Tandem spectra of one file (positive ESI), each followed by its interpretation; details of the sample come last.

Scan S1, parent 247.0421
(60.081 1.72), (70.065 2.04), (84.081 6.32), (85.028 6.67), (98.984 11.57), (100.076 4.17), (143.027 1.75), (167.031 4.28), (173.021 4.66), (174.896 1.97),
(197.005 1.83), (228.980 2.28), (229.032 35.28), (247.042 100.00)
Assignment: Neutral losses: H2O to 229.032. Low-mass fragments fit 85.028 C4H5O2+. Often a marker: 85.028 (the acylcarnitine marker); isomers are possible. Formula: undetermined. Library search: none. It comes off at 0.3 min.

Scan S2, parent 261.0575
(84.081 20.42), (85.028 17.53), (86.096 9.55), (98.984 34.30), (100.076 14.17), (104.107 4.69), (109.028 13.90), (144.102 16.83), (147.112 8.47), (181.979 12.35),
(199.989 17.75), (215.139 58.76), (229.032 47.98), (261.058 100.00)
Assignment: Neutral losses: CH4O to 229.032. Low-mass fragments fit 109.028 C6H5O2+, 85.028 C4H5O2+. Formula: undetermined. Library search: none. It comes off at 0.3 min.

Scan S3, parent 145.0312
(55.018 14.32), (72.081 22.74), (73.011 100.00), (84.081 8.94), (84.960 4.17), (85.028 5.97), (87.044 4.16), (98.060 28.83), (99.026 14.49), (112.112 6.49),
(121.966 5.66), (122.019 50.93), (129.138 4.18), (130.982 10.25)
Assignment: Tentative composition C6H9O2S+. The call may need more than this one scan. It comes off at 0.4 min.
Peak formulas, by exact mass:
55.018 = C3H3O+ loss of C3H6OS
73.011 = C3H5S+ loss of C3H4O2
85.028 = C4H5O2+ loss of C2H4S
87.044 = C4H7O2+ loss of C2H2S
99.026 = C5H7S+ loss of CH2O2

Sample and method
Sample origin: Mus musculus
Acquired on: Q Exactive
Preparation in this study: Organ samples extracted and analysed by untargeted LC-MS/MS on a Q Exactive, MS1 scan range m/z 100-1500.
Sample metadata: sex: female
Project: ABX 3D Mouse Plates 22-28
